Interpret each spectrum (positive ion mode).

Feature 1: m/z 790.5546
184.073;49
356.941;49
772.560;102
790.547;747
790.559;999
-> Tentative composition C42H81NO10P+. Observed at 4.8 min.

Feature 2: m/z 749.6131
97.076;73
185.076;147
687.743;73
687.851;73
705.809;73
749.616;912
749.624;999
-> Tentative composition C41H86N2O7P+. A better scan would help confirm this. Observed at 12.0 min.

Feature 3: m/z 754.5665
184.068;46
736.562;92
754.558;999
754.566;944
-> A weak lead: PC O-33:1, C41H82NO7P, [M+Na]+. This ion alone may not settle the call. Observed at 12.4 min.
Peak formulas, by exact mass: 754.566 C41H82NNaO7P+ precursor; 736.562 C41H80NNaO6P+ (loss of H2O)

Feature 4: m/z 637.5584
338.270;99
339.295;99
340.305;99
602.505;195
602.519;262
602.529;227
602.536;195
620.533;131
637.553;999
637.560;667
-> Tentative composition C39H74NO5+. What was isolated is the M+1 isotope of that ion. Observed at 12.6 min.

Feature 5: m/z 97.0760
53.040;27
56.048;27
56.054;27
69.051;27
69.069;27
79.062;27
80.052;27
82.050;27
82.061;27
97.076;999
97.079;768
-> Tentative composition C5H9N2+. Observed at 16.2 min.

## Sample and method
Source: Homo sapiens
Preparation in this study: Plasma lipid extraction; UPLC (ACQUITY H-Class) coupled to TripleTOF 5600 mass spectrometer.
This injection: material: plasma
Data set: Comparable plasma lipid changes in patients with high-grade cervical intraepithelial neoplasia and patients with cervical cancer
Tags: Cervical cancer, Lipid metabolism
